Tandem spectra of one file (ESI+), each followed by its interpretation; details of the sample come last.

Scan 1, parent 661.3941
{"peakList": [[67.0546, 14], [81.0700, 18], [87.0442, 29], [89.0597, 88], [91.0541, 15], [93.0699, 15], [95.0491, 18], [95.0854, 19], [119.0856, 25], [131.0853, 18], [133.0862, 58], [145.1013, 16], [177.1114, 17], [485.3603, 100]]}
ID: Ion C35H58NaO10+, likely [M+Na]+ of C35H58O10; structure open. Estimated probability 0.87. Retention 5.8 min.
Peak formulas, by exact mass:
67.0546 C5H7+
81.0700 C6H9+
87.0442 C4H7O2+
91.0541 C7H7+
93.0699 C7H9+
95.0491 C6H7O+
95.0854 C7H11+
119.0856 C9H11+
131.0853 C10H11+
145.1013 C11H13+
485.3603 C29H50NaO4+

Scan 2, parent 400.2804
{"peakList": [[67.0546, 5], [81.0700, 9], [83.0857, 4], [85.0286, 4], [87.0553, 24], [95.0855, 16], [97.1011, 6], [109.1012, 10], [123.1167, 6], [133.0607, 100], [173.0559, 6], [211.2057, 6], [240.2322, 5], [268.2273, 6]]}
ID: Tentatively CCCCCCCCCCCCCC(=O)NCC(=O)NC(CC(N)=O)C(=O)O or a related isomer (C20H37N3O5, [M+H]+). Class: Carboxylic acids and derivatives. Estimated probability 0.67. Retention 5.8 min.
Peak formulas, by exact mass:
67.0546 C5H7+
81.0700 C6H9+
87.0553 C3H7N2O+
95.0855 C7H11+
97.1011 C7H13+
109.1012 C8H13+
123.1167 C9H15+
133.0607 C4H9N2O3+
173.0559 C6H9N2O4+
211.2057 C14H27O+
240.2322 C15H30NO+
268.2273 C16H30NO2+
Candidates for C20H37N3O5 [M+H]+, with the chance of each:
CCCCCCCCCCCCCC(=O)NCC(=O)NC(CC(N)=O)C(=O)O: 0.67
none of these: 0.33

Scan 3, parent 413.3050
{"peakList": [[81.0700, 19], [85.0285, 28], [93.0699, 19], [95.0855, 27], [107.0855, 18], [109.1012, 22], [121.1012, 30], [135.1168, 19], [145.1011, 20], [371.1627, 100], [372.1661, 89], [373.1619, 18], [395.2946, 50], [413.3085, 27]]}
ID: Tentative composition C27H41O3+. Estimated probability 0.89. Retention 5.8 min.
Peak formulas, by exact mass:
81.0700 C6H9+
85.0285 C4H5O2+
93.0699 C7H9+
95.0855 C7H11+
107.0855 C8H11+
109.1012 C8H13+
135.1168 C10H15+
145.1011 C11H13+
395.2946 C27H39O2+ (H2O lost)
413.3085 precursor
Candidates, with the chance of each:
Calcipotriol, C=C1C(=CC=C2CCCC3(C)C2CCC3C(C)C=CC(O)C2CC2)CC(O)CC1O as [M+H]+: 0.11
CC(=CCCC(C)C1CCC2C3C(O)CC4CC(O)CCC4(C)C3CC(O)C12C)C(=O)O as [M+H-2H2O]+: 0.05
none of these: 0.84

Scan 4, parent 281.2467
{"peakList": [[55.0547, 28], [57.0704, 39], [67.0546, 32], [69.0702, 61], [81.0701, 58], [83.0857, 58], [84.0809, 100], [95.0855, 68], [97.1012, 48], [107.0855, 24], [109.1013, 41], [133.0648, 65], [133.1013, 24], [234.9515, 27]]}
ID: By mass alone: 109.1013 C8H13+, 107.0855 C8H11+, 97.1012 C7H13+, 95.0855 C7H11+, 83.0857 C6H11+, 81.0701 C6H9+, 69.0702 C5H9+, 67.0546 C5H7+, 57.0704 C4H9+, 55.0547 C4H7+. Retention 5.8 min.

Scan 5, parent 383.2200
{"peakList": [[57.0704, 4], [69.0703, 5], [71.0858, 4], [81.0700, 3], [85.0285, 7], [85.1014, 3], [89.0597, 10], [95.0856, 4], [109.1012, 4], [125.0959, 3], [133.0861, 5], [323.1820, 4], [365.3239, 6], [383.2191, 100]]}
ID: By mass alone: 125.0959 C8H13O+, 109.1012 C8H13+, 95.0856 C7H11+, 89.0597 C4H9O2+, 85.1014 C6H13+, 85.0285 C4H5O2+, 81.0700 C6H9+, 71.0858 C5H11+, 69.0703 C5H9+, 57.0704 C4H9+. Retention 5.8 min.

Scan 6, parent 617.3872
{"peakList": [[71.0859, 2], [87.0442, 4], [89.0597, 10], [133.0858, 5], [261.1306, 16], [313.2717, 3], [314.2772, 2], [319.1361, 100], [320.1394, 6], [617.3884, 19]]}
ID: By mass alone: 89.0597 C4H9O2+. Tentative formulas, best first: C36H57O6S+ (score 0.27, explains 92%). Retention 5.9 min.

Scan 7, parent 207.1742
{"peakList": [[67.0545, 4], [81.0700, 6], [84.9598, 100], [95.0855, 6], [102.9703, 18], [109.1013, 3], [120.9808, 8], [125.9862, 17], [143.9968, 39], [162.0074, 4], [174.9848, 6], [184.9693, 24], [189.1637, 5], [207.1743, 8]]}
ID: The ion is C14H23O+. Much of the strong signal is not assigned to this ion. Retention 5.9 min.

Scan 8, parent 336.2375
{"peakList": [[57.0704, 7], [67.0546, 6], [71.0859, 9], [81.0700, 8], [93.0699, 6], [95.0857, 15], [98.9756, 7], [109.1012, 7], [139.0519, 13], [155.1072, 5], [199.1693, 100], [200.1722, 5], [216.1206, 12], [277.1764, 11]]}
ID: Tentative composition C16H34NO6+. The call may need more than this one scan. Estimated probability 0.59. Retention 5.9 min.
Peak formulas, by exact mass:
57.0704 C4H9+
67.0546 C5H7+
71.0859 C5H11+
81.0700 C6H9+
93.0699 C7H9+
95.0857 C7H11+
109.1012 C8H13+
155.1072 C9H15O2+
199.1693 C12H23O2+

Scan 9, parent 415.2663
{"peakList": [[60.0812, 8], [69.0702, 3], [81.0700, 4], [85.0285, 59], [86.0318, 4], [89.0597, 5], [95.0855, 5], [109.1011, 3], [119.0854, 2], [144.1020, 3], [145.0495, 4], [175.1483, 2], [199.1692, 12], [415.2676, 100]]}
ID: Tentatively CCCCCCCCCC(=O)OCCOCCOCCOCCOCCO (C20H40O7, [M+Na]+). This ion alone may not settle the call. Estimated probability 0.60. Retention 5.9 min.
Peak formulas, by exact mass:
69.0702 C5H9+
81.0700 C6H9+
85.0285 C4H5O2+
89.0597 C4H9O2+
95.0855 C7H11+
109.1011 C8H13+
119.0854 C9H11+
145.0495 C6H9O4+
199.1692 C12H23O2+
415.2676 precursor

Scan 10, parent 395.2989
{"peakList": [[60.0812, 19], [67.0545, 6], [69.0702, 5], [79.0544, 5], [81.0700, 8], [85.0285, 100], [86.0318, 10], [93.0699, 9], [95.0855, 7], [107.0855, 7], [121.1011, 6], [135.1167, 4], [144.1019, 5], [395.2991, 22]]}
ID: By mass alone: 144.1019 C7H14NO2+, 107.0855 C8H11+, 95.0855 C7H11+, 93.0699 C7H9+, 85.0285 C4H5O2+, 81.0700 C6H9+, 67.0545 C5H7+, 60.0812 C3H10N+. Retention 6.0 min.

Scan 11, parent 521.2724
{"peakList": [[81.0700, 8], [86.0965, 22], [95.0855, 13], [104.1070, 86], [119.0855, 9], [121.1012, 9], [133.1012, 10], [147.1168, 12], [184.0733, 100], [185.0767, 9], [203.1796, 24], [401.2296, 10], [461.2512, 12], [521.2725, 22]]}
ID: Losses from the precursor: C2H4O2 to 461.2512. By mass alone: 147.1168 C11H15+, 119.0855 C9H11+, 104.1070 C5H14NO+, 95.0855 C7H11+, 86.0965 C5H12N+, 81.0700 C6H9+. Retention 6.0 min.

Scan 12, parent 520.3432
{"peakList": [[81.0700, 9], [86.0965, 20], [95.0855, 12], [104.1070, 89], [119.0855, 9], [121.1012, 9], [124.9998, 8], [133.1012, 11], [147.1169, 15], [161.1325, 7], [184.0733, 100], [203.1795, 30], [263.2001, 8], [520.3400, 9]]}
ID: Tentative formulas, best first: C33H46NO4+ (score 0.68, explains 96%). Under C33H46NO4+: fragments: 263.2001 C17H27O2+, 203.1795 C15H23+, 161.1325 C12H17+, 147.1169 C11H15+, 119.0855 C9H11+, 104.1070 C5H14NO+, 95.0855 C7H11+, 86.0965 C5H12N+, 81.0700 C6H9+. Retention 6.0 min.

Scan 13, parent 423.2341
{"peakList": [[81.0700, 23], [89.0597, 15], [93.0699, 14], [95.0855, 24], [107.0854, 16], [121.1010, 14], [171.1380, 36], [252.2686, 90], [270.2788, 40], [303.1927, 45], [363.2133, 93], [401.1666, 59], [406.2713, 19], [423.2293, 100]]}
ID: Losses from the precursor: C2H4O2 to 363.2133. By mass alone: 171.1380 C10H19O2+, 107.0854 C8H11+, 95.0855 C7H11+, 93.0699 C7H9+, 89.0597 C4H9O2+, 81.0700 C6H9+. Retention 6.0 min.

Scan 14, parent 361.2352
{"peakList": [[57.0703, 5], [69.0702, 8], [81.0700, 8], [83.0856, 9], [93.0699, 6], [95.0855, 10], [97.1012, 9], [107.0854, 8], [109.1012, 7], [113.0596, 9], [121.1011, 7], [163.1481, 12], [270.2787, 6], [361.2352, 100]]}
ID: Ion C20H34NaO4+, likely [M+Na]+ of C20H34O4; structure open. This ion alone may not settle the call. Estimated probability 0.83. Retention 6.0 min.
Peak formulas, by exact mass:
57.0703 C4H9+
69.0702 C5H9+
81.0700 C6H9+
83.0856 C6H11+
93.0699 C7H9+
95.0855 C7H11+
97.1012 C7H13+
107.0854 C8H11+
109.1012 C8H13+
113.0596 C6H9O2+
163.1481 C12H19+
361.2352 precursor

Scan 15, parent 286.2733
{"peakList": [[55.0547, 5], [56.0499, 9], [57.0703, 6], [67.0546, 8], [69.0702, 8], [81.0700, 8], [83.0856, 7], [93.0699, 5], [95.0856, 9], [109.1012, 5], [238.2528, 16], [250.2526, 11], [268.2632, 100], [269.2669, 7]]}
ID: Ion C17H36NO2+, likely [M+H]+ of C17H35NO2; structure open. Class: Organooxygen compounds. Estimated probability 0.97. Retention 6.1 min.
Peak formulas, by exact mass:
55.0547 C4H7+
56.0499 C3H6N+
57.0703 C4H9+
67.0546 C5H7+
69.0702 C5H9+
81.0700 C6H9+
83.0856 C6H11+
93.0699 C7H9+
95.0856 C7H11+
109.1012 C8H13+
238.2528 C16H32N+ (CH4O2 lost)
250.2526 C17H32N+ (2 H2O lost)
268.2632 C17H34NO+ (H2O lost)

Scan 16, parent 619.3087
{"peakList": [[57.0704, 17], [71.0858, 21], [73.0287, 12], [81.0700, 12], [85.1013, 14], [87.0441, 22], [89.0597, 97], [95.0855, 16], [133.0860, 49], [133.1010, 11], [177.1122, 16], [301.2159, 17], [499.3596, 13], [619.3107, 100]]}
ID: By mass alone: 95.0855 C7H11+, 89.0597 C4H9O2+, 87.0441 C4H7O2+, 85.1013 C6H13+, 81.0700 C6H9+, 73.0287 C3H5O2+, 71.0858 C5H11+, 57.0704 C4H9+. Tentative formulas, best first: C33H47O11+ (score 0.15, explains 96%); C31H48NaO11+ (score 0.11, explains 96%). Retention 6.1 min.

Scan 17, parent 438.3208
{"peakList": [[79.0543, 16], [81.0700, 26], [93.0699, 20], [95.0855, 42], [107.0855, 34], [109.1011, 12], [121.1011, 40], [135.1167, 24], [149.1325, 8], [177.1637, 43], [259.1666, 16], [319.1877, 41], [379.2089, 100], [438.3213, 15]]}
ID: Tentative composition C25H44NO5+. Estimated probability 0.80. Retention 6.1 min.
Peak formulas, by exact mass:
79.0543 C6H7+
81.0700 C6H9+
93.0699 C7H9+
95.0855 C7H11+
107.0855 C8H11+
109.1011 C8H13+
135.1167 C10H15+
149.1325 C11H17+
177.1637 C13H21+
438.3213 precursor

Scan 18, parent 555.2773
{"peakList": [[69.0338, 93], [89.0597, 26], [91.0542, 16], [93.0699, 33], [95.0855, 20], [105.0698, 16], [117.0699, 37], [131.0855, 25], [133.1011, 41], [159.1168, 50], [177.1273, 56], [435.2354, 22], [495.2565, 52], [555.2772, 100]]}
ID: Tentative composition C26H44NaO11+. This ion alone may not settle the call. Estimated probability 0.87. Retention 6.1 min.
Peak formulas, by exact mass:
69.0338 C4H5O+
89.0597 C4H9O2+
91.0542 C7H7+
93.0699 C7H9+
95.0855 C7H11+
105.0698 C8H9+
117.0699 C9H9+
131.0855 C10H11+
159.1168 C12H15+
177.1273 C12H17O+
435.2354 C22H36NaO7+
495.2565 C24H40NaO9+ (C2H4O2 lost)
555.2772 precursor

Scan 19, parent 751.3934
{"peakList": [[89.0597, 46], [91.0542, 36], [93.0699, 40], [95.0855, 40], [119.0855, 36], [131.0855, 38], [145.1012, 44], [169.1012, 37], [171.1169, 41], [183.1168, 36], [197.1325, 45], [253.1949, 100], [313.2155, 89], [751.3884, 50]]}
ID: By mass alone: 171.1169 C13H15+, 169.1012 C13H13+, 145.1012 C11H13+, 131.0855 C10H11+, 119.0855 C9H11+, 95.0855 C7H11+, 93.0699 C7H9+, 91.0542 C7H7+, 89.0597 C4H9O2+. Retention 6.1 min.

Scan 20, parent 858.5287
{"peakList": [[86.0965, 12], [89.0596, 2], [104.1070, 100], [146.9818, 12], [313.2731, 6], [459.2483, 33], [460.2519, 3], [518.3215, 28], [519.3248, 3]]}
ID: By mass alone: 104.1070 C5H14NO+, 86.0965 C5H12N+. Retention 6.3 min.

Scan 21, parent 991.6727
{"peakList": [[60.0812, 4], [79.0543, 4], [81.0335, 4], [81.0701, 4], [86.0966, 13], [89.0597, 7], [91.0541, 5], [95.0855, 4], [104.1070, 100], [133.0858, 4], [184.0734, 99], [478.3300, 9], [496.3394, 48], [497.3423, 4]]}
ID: Likely the lipid LPC 16:0 (C24H50NO7P, [2M+H]+). This ion alone may not settle the call. Estimated probability 0.75. Retention 6.3 min.
Peak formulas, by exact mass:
60.0812 C3H10N+
79.0543 C6H7+
81.0335 C5H5O+
81.0701 C6H9+
86.0966 C5H12N+
91.0541 C7H7+
95.0855 C7H11+
104.1070 C5H14NO+
184.0734 C5H15NO4P+
496.3394 C24H51NO7P+

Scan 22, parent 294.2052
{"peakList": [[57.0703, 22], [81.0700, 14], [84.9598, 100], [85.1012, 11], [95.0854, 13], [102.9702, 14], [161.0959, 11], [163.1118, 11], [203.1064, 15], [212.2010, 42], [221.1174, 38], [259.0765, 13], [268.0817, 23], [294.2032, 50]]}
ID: By mass alone: 163.1118 C11H15O+, 95.0854 C7H11+, 85.1012 C6H13+, 81.0700 C6H9+, 57.0703 C4H9+. Retention 6.3 min.

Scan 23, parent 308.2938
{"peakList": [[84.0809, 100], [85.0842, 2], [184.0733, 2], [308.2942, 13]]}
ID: Tentative composition C20H38NO+. Estimated probability 0.60. Retention 6.3 min.
Peak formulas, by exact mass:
84.0809 C5H10N+
308.2942 precursor

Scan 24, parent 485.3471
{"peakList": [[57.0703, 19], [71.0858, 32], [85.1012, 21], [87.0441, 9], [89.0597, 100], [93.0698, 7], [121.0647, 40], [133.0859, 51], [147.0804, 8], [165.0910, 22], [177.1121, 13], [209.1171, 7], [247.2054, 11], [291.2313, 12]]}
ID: Tentatively CCCCCCCCCc1ccc(OCCOCCOCCOCCOCCOCCO)cc1 or a related isomer (C27H48O7, [M+H]+). Class: Phenol ethers. Estimated probability 0.53. Retention 6.8 min.
Peak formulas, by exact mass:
57.0703 C4H9+
71.0858 C5H11+
85.1012 C6H13+
87.0441 C4H7O2+
93.0698 C7H9+
121.0647 C8H9O+
147.0804 C10H11O+
165.0910 C10H13O2+
209.1171 C12H17O3+
247.2054 C17H27O+
291.2313 C19H31O2+
Candidates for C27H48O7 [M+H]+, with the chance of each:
CCCCCCCCCc1ccc(OCCOCCOCCOCCOCCOCCO)cc1: 0.32
CCCCCCC(C)(C)c1ccc(OCCOCCOCCOCCOCCOCCO)cc1: 0.12
CCC(C)CCC(CC)c1ccc(OCCOCCOCCOCCOCCOCCO)cc1: 0.04
none of these: 0.52

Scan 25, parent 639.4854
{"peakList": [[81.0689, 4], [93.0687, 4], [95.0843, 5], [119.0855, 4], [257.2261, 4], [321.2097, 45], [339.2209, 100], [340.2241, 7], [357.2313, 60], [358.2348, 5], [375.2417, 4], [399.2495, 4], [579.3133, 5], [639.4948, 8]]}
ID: Tentative formulas, best first: C36H68N2O5P+ (score 0.08, explains 72%). Retention 6.8 min.

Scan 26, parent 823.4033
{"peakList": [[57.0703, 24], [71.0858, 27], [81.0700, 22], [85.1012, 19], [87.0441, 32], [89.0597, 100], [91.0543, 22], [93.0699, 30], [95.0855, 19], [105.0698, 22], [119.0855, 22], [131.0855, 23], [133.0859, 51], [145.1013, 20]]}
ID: By mass alone: 145.1013 C11H13+, 131.0855 C10H11+, 119.0855 C9H11+, 105.0698 C8H9+, 95.0855 C7H11+, 93.0699 C7H9+, 91.0543 C7H7+, 89.0597 C4H9O2+, 87.0441 C4H7O2+, 85.1012 C6H13+, 81.0700 C6H9+, 71.0858 C5H11+, 57.0703 C4H9+. Retention 6.8 min.

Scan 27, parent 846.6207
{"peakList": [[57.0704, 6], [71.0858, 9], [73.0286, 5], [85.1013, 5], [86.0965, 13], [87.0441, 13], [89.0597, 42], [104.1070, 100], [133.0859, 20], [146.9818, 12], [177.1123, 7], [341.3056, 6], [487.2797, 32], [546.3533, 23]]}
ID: By mass alone: 104.1070 C5H14NO+, 89.0597 C4H9O2+, 87.0441 C4H7O2+, 86.0965 C5H12N+, 85.1013 C6H13+, 73.0286 C3H5O2+, 71.0858 C5H11+, 57.0704 C4H9+. Retention 6.9 min.

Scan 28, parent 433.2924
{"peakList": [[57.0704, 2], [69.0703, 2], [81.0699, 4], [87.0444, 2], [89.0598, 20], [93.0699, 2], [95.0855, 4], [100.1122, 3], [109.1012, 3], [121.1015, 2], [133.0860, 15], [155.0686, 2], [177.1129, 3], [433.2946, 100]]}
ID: By mass alone: 109.1012 C8H13+, 100.1122 C6H14N+, 95.0855 C7H11+, 93.0699 C7H9+, 89.0598 C4H9O2+, 87.0444 C4H7O2+, 81.0699 C6H9+, 69.0703 C5H9+, 57.0704 C4H9+. Retention 7.1 min.

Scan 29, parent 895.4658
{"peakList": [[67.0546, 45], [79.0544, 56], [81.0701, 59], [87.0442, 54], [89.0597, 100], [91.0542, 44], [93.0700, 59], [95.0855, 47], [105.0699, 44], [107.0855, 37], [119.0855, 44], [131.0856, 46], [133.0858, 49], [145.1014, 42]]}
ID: By mass alone: 145.1014 C11H13+, 131.0856 C10H11+, 119.0855 C9H11+, 107.0855 C8H11+, 105.0699 C8H9+, 95.0855 C7H11+, 93.0700 C7H9+, 91.0542 C7H7+, 89.0597 C4H9O2+, 87.0442 C4H7O2+, 81.0701 C6H9+, 79.0544 C6H7+, 67.0546 C5H7+. Retention 7.1 min.

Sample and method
Species: Homo sapiens
Mass spectrometer: Q Exactive
Study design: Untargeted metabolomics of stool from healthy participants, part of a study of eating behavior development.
Extract: ethanol-water (9:1)
Material: stool
Clinical group: healthy
Method: C18 RP-UHPLC, Q Exactive, positive mode
Title: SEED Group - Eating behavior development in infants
